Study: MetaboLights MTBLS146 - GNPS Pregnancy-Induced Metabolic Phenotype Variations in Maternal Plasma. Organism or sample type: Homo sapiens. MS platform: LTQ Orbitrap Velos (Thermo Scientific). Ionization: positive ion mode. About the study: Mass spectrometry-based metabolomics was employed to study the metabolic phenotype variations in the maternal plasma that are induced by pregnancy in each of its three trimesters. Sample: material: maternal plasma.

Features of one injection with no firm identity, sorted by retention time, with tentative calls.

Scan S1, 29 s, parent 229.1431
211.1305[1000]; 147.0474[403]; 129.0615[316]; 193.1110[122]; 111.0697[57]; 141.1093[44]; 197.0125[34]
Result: C12H21O4+; most likely C12H20O4 as [M+H]+. No structure assigned.

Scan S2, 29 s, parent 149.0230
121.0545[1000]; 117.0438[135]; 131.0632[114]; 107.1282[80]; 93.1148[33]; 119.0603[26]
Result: Tentative composition C8H5O3+. This scan alone may not settle the call. Some main peaks are unassigned, so the spectrum may be mixed.

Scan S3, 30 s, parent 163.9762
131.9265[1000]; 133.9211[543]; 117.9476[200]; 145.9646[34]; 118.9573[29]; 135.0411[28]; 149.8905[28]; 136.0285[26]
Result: Reads as inorganic or metal-containing ion. This scan alone may not settle the call.
